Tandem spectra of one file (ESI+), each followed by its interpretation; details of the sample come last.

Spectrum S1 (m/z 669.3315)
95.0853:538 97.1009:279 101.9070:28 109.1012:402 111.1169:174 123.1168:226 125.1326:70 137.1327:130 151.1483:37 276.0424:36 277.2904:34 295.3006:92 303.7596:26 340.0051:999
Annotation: Fragments with one fitting formula: 137.1327 C10H17+, 125.1326 C9H17+, 123.1168 C9H15+, 111.1169 C8H15+, 109.1012 C8H13+, 97.1009 C7H13+, 95.0853 C7H11+. It comes off at 56.6 min.

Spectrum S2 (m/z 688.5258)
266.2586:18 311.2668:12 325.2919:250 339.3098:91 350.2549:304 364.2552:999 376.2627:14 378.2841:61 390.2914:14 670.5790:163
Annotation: Composition C38H75NO7P+; not identified further. A better scan would help confirm this. It comes off at 56.4 min.

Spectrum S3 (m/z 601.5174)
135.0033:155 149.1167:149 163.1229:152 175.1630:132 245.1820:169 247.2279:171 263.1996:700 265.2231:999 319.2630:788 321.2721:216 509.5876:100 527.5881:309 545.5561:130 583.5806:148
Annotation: Ion formula probably C39H69O4+. It comes off at 54.4 min.

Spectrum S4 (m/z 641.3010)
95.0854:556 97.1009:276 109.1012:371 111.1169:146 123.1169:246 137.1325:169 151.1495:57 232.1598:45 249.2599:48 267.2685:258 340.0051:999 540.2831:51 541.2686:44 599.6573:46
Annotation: Fragments with one fitting formula: 137.1325 C10H17+, 123.1169 C9H15+, 111.1169 C8H15+, 109.1012 C8H13+, 97.1009 C7H13+, 95.0854 C7H11+. It comes off at 53.0 min.

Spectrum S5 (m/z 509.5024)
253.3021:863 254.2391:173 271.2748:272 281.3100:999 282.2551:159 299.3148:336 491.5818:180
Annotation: Composition C32H65N2O2+; not identified further. A better scan would help confirm this. Some main peaks are unassigned, so the spectrum may be mixed. It comes off at 54.2 min.

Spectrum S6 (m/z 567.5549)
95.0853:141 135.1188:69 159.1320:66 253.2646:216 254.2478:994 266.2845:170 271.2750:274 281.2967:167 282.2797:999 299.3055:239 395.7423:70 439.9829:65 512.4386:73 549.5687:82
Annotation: Likely inorganic or metal-containing ion. A better scan would help confirm this. It comes off at 54.3 min.

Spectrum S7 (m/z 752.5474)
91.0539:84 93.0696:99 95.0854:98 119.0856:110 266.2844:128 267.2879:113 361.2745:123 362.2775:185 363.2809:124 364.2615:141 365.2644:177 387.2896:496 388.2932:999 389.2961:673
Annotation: Fragments with one fitting formula: 119.0856 C9H11+, 95.0854 C7H11+, 93.0696 C7H9+, 91.0539 C7H7+. It comes off at 55.7 min.

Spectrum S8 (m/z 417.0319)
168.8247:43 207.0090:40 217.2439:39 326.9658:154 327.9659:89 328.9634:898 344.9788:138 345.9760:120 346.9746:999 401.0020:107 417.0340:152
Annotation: Likely inorganic or metal-containing ion. It comes off at 55.8 min.

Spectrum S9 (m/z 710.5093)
252.2824:31 269.2739:11 347.3070:14 350.3098:999 361.3311:332[C21H45O4+] 364.3000:53[C26H38N+] 484.4167:13 569.5728:22 585.6002:52 586.6105:132 692.6117:142
Annotation: Composition C40H73NO7P+; not identified further. Likely class: Glycerophospholipids. A better scan would help confirm this. It comes off at 53.9 min.

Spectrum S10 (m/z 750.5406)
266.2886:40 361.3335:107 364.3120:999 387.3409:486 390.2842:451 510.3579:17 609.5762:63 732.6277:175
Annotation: Ion formula probably C43H77NO7P+. A better scan would help confirm this. It comes off at 55.7 min.

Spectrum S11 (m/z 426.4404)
97.1013:144[C7H13+] 126.0906:123[C7H12NO+] 170.1906:633[C11H24N+] 198.2223:478[C13H28N+] 254.2791:140 268.3007:391[C18H38N+] 283.3271:135 296.3310:999[C20H42N+] 408.4564:409
Annotation: Ion formula probably C26H56N3O+. It comes off at 54.2 min.

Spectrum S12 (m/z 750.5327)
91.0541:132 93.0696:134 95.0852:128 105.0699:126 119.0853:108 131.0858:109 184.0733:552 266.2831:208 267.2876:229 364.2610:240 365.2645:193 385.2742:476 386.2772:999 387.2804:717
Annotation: Fragments with one fitting formula: 131.0858 C10H11+, 119.0853 C9H11+, 105.0699 C8H9+, 95.0852 C7H11+, 93.0696 C7H9+, 91.0541 C7H7+. It comes off at 54.7 min.

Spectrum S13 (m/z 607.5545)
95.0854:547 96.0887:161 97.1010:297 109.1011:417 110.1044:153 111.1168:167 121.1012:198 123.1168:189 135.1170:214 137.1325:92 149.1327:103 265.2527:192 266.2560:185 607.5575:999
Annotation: Candidate ion formulas, none certain: C41H71N2O+ (score 0.43, explains 64%). Fragments with one fitting formula: 149.1327 C11H17+, 137.1325 C10H17+, 135.1170 C10H15+, 123.1168 C9H15+, 121.1012 C9H13+, 111.1168 C8H15+, 109.1011 C8H13+, 97.1010 C7H13+, 95.0854 C7H11+. It comes off at 52.8 min.

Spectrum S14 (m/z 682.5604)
252.2689:128[C17H34N+] 256.2638:24 264.2688:999[C18H34N+] 265.2724:13 266.2844:12 282.2794:114[C18H36NO+] 490.4990:11 502.4985:16 504.5144:36 520.5092:23
Annotation: Probably HexCer 34:1;O2, C40H77NO8, as [M+H-H2O]+. It comes off at 52.3 min.

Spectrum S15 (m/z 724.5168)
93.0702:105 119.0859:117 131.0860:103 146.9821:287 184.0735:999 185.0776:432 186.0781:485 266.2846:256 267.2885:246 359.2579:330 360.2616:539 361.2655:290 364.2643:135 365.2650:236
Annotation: Composition C41H73NO7P+; not identified further. Likely class: Glycerophospholipids. What was isolated is the M+2 isotope of that ion. It comes off at 53.2 min.

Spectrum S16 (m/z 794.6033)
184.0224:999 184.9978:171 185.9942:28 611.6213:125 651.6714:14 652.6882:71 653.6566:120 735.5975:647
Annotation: Ion formula probably C46H85NO7P+. It comes off at 54.5 min.

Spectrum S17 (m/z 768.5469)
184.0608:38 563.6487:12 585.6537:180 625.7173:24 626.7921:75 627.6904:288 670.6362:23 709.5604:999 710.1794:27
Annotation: Ion formula probably C41H80NNaO8P+. A better scan would help confirm this. It comes off at 53.8 min.

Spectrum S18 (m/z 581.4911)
91.0539:115[C7H7+] 93.0696:190[C7H9+] 95.0853:353[C7H11+] 97.0645:158[C6H9O+] 97.1010:125[C7H13+] 107.0854:152[C8H11+] 109.1011:194[C8H13+] 121.1012:266[C9H13+] 131.0856:134[C10H11+] 133.1011:90[C10H13+] 135.1170:190[C10H15+] 145.1013:99[C11H13+] 279.2683:999[C19H35O+] 581.4925:373[C39H65O3+ precursor]
Annotation: Ion formula probably C39H65O3+. It comes off at 53.3 min.

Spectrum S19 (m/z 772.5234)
93.0697:19 95.0854:29 120.9662:177 124.9999:66 145.9981:19 164.0085:109[C2H8NNaO4P+] 176.9925:25 184.0735:999 185.0772:132 186.0779:41 279.2683:34 463.2232:19 489.2381:27 631.5072:37
Annotation: Ion formula probably C43H76NNaO7P+. Likely class: Glycerophospholipids. It comes off at 55.8 min.

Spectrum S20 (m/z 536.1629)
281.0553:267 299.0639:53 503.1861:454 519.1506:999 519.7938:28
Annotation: Likely siloxane background ion. A better scan would help confirm this. It comes off at 55.6 min.

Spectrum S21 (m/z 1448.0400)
93.0699:62[C7H9+] 95.0851:65[C7H11+] 117.0704:57[C9H9+] 119.0854:93[C9H11+] 121.1010:77[C9H13+] 129.0541:53[C6H9O3+] 131.0852:59[C10H11+] 133.1011:63[C10H13+] 203.1793:150[C15H23+] 266.2844:147[C18H36N+] 269.2263:57 279.2682:184[C19H35O+] 361.2740:999[C23H37O3+] 364.2615:366[C18H39NO4P+]
Annotation: Probably PE O-36:5, C41H74NO7P, as [2M+H]+. Another ion of the same compound would help confirm this. It comes off at 55.4 min.

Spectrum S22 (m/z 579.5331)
93.0695:40[C7H9+] 95.0853:999[C7H11+] 97.1010:299[C7H13+] 109.1011:658[C8H13+] 111.1166:117[C8H15+] 123.1168:323[C9H15+] 125.1328:37 135.1169:33 137.1326:110[C10H17+] 151.1482:28 239.2381:36 282.2789:90 306.2784:40 579.5353:103[C37H71O4+ precursor]
Annotation: Ion formula probably C37H71O4+. It comes off at 52.4 min.

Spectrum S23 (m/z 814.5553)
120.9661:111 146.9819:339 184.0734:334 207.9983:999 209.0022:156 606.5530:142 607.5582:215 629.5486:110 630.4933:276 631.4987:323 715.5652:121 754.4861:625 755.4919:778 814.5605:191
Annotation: Ion formula probably C44H81NO10P+. A better scan would help confirm this. It comes off at 54.0 min.

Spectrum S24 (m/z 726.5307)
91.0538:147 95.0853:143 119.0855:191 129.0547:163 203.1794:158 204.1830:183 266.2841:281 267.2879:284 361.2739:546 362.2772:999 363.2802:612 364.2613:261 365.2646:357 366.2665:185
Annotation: Ion formula probably C41H75NO7P+. What was isolated is the M+2 isotope of that ion. It comes off at 55.4 min.

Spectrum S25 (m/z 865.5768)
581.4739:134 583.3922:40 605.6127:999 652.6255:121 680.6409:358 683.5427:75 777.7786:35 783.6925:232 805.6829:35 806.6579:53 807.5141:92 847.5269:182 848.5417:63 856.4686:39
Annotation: Ion formula probably C45H86O13P+. Another ion of the same compound would help confirm this. It comes off at 53.0 min.

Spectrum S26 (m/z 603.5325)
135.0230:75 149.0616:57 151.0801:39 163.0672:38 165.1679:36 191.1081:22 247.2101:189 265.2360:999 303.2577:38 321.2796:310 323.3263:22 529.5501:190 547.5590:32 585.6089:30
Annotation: Ion formula probably C39H71O4+. A better scan would help confirm this. It comes off at 56.4 min.

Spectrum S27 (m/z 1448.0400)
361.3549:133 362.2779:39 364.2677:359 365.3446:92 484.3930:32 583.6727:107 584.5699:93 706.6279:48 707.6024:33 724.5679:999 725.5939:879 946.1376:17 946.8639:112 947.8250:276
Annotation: Ion formula probably C82H149N2O14P2+. Another ion of the same compound would help confirm this. Some main peaks are unassigned, so the spectrum may be mixed. It comes off at 55.4 min.

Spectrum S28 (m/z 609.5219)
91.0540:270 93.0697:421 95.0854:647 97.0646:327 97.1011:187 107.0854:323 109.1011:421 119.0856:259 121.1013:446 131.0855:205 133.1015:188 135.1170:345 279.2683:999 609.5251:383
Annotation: Candidate ion formulas, none certain: C41H69O3+ (score 0.87, explains 100%). The first would be C41H68O3 as [M+H]+. Assuming C41H69O3+: fragments: 279.2683 C19H35O+, 135.1170 C10H15+, 133.1015 C10H13+, 131.0855 C10H11+, 121.1013 C9H13+, 119.0856 C9H11+, 109.1011 C8H13+, 107.0854 C8H11+, 97.1011 C7H13+, 97.0646 C6H9O+, 95.0854 C7H11+, 93.0697 C7H9+, 91.0540 C7H7+. It comes off at 55.8 min.

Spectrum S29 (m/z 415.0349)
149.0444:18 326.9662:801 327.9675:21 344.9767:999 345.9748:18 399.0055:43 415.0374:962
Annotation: Likely inorganic or metal-containing ion. It comes off at 55.6 min.

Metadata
Sample origin: Homo sapiens
Mass spectrometer: LTQ Orbitrap Velos
Preparation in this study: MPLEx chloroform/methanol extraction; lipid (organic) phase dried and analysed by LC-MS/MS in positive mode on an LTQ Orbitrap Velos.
Treatment: MERS-CoV expressing RFP infection
Time: 3 hours
Material: Calu-3 2B4 cells
Method: lipidomics, positive mode
Data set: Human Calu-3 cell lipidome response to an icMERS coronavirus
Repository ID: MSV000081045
